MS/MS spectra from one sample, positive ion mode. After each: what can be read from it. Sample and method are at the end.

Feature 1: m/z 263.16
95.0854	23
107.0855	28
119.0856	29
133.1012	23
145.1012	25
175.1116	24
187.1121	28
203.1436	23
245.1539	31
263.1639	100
By mass alone: 107.0855 C8H11+, 95.0854 C7H11+. RT 9.0 min.

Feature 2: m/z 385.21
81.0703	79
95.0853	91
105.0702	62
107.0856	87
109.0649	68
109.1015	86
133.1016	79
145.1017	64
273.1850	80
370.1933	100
By mass alone: 145.1017 C11H13+, 133.1016 C10H13+, 109.1015 C8H13+, 107.0856 C8H11+, 105.0702 C8H9+, 95.0853 C7H11+, 81.0703 C6H9+. RT 9.3 min.

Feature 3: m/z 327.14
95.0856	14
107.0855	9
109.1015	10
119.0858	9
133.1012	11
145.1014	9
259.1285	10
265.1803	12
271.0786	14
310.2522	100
By mass alone: 145.1014 C11H13+, 133.1012 C10H13+, 119.0858 C9H11+, 109.1015 C8H13+, 107.0855 C8H11+, 95.0856 C7H11+. RT 8.6 min.

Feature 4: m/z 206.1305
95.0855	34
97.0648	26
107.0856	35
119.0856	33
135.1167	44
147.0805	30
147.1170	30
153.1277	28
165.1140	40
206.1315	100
By mass alone: 147.1170 C11H15+, 135.1167 C10H15+, 119.0856 C9H11+, 107.0856 C8H11+, 95.0855 C7H11+. RT 8.6 min.

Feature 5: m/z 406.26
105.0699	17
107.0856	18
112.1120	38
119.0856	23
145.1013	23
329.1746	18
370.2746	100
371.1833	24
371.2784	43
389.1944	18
By mass alone: 145.1013 C11H13+, 119.0856 C9H11+, 112.1120 C7H14N+, 107.0856 C8H11+, 105.0699 C8H9+. RT 8.5 min.

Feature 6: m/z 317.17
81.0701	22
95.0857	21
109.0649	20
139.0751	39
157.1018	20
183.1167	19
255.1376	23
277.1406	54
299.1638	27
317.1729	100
By mass alone: 157.1018 C12H13+, 95.0857 C7H11+, 81.0701 C6H9+. RT 8.4 min.

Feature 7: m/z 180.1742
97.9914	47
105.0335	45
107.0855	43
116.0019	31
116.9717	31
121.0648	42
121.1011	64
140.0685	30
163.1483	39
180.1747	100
By mass alone: 163.1483 C12H19+, 121.1011 C9H13+, 107.0855 C8H11+. RT 9.1 min.

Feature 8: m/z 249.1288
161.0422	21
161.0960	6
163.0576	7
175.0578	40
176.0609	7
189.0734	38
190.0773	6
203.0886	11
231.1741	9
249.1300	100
Unassigned. RT 9.1 min.

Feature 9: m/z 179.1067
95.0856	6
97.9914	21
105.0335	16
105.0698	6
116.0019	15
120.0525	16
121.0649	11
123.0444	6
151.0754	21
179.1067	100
By mass alone: 105.0698 C8H9+, 95.0856 C7H11+. RT 9.2 min.

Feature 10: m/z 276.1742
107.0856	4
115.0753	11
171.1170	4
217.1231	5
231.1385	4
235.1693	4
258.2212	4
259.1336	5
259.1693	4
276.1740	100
By mass alone: 171.1170 C13H15+, 107.0856 C8H11+. RT 8.9 min.

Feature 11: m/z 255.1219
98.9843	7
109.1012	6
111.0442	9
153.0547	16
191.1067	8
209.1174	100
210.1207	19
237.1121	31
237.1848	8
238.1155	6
By mass alone: 109.1012 C8H13+. RT 9.3 min.

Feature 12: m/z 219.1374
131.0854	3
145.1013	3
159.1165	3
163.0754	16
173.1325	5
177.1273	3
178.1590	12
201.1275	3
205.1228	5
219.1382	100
By mass alone: 173.1325 C13H17+, 159.1165 C12H15+, 145.1013 C11H13+, 131.0854 C10H11+. RT 8.8 min.

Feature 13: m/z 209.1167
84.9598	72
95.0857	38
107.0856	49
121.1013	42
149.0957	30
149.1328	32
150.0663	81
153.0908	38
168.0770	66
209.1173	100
By mass alone: 149.1328 C11H17+, 121.1013 C9H13+, 107.0856 C8H11+, 95.0857 C7H11+. RT 9.3 min.

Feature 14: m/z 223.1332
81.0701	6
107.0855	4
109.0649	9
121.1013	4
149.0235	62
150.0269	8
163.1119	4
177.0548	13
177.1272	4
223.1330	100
By mass alone: 121.1013 C9H13+, 107.0855 C8H11+, 81.0701 C6H9+. RT 9.4 min.

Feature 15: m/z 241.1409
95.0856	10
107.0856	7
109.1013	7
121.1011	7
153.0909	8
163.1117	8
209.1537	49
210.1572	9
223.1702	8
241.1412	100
Unassigned. RT 8.6 min.

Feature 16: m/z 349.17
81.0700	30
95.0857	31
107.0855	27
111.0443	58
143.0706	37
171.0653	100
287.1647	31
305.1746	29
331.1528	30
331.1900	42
By mass alone: 107.0855 C8H11+, 95.0857 C7H11+, 81.0700 C6H9+. RT 8.4 min.

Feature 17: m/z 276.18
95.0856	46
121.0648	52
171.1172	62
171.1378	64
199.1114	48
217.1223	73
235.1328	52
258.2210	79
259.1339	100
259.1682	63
By mass alone: 171.1172 C13H15+, 95.0856 C7H11+. RT 8.5 min.

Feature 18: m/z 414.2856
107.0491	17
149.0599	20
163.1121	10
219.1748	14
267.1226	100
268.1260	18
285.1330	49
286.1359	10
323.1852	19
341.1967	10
No annotation. RT 9.3 min.

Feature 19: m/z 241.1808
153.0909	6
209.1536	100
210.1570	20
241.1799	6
Unknown. RT 8.8 min.

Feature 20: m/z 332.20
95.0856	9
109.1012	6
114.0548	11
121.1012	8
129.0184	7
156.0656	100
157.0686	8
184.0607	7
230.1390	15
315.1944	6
By mass alone: 121.1012 C9H13+, 114.0548 C5H8NO2+, 109.1012 C8H13+, 95.0856 C7H11+. RT 9.0 min.

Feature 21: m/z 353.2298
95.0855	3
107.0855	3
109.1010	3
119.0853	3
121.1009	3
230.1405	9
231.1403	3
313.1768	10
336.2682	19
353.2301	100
By mass alone: 121.1009 C9H13+, 119.0853 C9H11+, 109.1010 C8H13+, 107.0855 C8H11+, 95.0855 C7H11+. RT 9.0 min.

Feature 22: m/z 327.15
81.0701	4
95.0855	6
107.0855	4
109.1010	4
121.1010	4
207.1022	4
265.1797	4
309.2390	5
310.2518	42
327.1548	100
By mass alone: 121.1010 C9H13+, 109.1010 C8H13+, 107.0855 C8H11+, 95.0855 C7H11+, 81.0701 C6H9+. RT 8.5 min.

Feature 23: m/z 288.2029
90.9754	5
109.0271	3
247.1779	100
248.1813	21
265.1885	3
Unassigned. RT 8.5 min.

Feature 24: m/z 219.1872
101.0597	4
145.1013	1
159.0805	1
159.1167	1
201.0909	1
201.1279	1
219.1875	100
By mass alone: 159.1167 C12H15+, 145.1013 C11H13+. RT 8.5 min.

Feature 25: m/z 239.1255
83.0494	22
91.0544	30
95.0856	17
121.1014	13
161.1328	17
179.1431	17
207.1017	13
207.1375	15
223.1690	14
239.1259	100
By mass alone: 95.0856 C7H11+. RT 9.2 min.

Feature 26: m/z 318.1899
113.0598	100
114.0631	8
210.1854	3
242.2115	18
Unassigned. RT 9.4 min.

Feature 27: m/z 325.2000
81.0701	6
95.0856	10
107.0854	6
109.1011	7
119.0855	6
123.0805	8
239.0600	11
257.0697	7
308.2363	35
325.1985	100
By mass alone: 119.0855 C9H11+, 109.1011 C8H13+, 107.0854 C8H11+, 95.0856 C7H11+, 81.0701 C6H9+. RT 8.6 min.

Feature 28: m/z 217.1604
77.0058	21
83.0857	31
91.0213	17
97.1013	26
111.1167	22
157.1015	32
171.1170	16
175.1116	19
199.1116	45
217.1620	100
By mass alone: 171.1170 C13H15+, 157.1015 C12H13+, 111.1167 C8H15+, 97.1013 C7H13+, 83.0857 C6H11+. RT 9.0 min.

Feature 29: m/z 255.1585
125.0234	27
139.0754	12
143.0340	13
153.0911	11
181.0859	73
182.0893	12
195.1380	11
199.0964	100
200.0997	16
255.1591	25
No confident match or formula. RT 9.0 min.

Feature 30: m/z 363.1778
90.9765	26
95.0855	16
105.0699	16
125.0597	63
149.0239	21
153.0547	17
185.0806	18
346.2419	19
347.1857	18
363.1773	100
By mass alone: 105.0699 C8H9+, 95.0855 C7H11+. RT 8.8 min.

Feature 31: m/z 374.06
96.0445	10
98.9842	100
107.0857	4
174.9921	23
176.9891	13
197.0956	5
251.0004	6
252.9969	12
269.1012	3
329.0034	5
No confident match or formula. RT 9.3 min.

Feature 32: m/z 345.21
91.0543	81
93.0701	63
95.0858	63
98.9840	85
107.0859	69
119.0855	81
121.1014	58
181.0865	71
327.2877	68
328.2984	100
By mass alone: 121.1014 C9H13+, 119.0855 C9H11+, 107.0859 C8H11+, 95.0858 C7H11+, 93.0701 C7H9+, 91.0543 C7H7+. RT 9.4 min.

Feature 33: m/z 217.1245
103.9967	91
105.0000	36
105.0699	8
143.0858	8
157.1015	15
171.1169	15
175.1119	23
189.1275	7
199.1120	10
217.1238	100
By mass alone: 157.1015 C12H13+, 143.0858 C11H11+. RT 9.5 min.

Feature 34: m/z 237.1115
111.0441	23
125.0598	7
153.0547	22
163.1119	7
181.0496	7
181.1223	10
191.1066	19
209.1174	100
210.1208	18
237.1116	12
No confident match or formula. RT 9.3 min.

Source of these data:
Source given for the study: environmental samples
MS platform: Q Exactive
Study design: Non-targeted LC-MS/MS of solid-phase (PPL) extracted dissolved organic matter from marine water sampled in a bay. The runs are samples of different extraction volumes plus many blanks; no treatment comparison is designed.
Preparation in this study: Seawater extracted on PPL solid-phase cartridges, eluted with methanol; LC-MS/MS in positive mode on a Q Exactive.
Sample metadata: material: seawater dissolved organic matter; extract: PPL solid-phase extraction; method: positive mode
Project: Marine DOM Hawaii K-Bay Survey
